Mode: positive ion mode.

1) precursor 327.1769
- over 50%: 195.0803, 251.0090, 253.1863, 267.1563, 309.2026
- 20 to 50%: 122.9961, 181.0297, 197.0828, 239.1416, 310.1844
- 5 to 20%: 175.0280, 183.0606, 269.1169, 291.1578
Precursor loses 2 H2O to 291.1578, C2H4O2 to 267.1563. Elutes at 267 s.

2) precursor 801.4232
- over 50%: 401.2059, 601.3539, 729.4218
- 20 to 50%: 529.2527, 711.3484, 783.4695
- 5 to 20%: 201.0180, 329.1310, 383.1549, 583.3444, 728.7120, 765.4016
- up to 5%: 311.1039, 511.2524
Best ion formula, uncertain: C40H65O16+. A better scan would help confirm this. Elutes at 673 s.

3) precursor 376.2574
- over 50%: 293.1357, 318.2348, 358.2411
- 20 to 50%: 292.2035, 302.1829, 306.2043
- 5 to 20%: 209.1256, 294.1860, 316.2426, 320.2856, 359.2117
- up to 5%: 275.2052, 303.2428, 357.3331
Best ion formula, uncertain: C21H34N3O3+. The call may need more than this one scan. Elutes at 683 s.

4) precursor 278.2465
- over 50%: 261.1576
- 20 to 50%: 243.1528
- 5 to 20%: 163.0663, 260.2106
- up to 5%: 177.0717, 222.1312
Ion formula C18H32NO+; adduct and structure open. A better scan would help confirm this. Much of the strong signal is not assigned to this ion. Elutes at 753 s.

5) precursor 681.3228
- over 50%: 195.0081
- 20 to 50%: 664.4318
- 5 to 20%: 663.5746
Formula candidates: C38H49O11+ 0.16. Elutes at 971 s.

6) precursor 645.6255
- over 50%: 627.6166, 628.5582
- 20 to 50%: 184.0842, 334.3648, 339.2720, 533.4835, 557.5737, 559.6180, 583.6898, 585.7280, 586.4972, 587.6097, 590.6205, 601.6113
Precursor loses H2O to 627.6166. Elutes at 1881 s.

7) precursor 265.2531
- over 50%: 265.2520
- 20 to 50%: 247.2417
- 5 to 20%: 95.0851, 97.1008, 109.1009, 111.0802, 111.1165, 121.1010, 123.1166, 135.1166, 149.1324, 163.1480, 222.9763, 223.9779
By mass alone: 163.1480 C12H19+, 149.1324 C11H17+, 135.1166 C10H15+, 123.1166 C9H15+, 121.1010 C9H13+, 111.1165 C8H15+, 111.0802 C7H11O+, 109.1009 C8H13+, 97.1008 C7H13+, 95.0851 C7H11+. Elutes at 2007 s.

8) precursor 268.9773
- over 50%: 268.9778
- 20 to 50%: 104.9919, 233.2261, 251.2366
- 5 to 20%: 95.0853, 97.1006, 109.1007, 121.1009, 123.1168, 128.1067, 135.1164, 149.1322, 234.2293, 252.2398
No annotation. Elutes at 2568 s.

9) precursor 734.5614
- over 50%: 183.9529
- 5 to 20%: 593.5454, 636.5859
Precursor loses H3PO4 to 636.5859, C2H8NO4P to 593.5454. Elutes at 3615 s.

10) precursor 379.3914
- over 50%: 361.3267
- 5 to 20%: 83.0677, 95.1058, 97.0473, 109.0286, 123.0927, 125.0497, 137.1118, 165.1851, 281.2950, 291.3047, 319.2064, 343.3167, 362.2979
Ion formula C26H51O+; adduct and structure open. A better scan would help confirm this. Much of the strong signal is not assigned to this ion. Elutes at 3698 s.

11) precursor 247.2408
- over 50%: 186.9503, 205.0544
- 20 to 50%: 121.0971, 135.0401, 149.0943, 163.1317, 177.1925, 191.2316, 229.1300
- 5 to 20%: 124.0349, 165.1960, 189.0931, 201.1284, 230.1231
Ion formula C18H31+; adduct and structure open. A better scan would help confirm this. Much of the strong signal is not assigned to this ion. Elutes at 5000 s.

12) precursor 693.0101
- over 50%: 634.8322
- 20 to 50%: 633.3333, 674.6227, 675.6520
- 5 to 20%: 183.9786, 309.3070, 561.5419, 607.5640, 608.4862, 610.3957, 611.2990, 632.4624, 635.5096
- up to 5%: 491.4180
Reads as inorganic or metal-containing ion. A better scan would help confirm this. Elutes at 5284 s.

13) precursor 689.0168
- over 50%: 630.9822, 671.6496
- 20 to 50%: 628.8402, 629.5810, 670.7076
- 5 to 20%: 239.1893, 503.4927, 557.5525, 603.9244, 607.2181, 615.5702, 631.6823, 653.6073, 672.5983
Reads as inorganic or metal-containing ion. Elutes at 5322 s.

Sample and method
Organism: Homo sapiens
Acquired on: LTQ Orbitrap Velos
Time: 7 hours
Treatment: MERS-CoV delta35 mutant infection
Method: lipidomics, positive mode
Material: Calu-3 2B4 cells
Project: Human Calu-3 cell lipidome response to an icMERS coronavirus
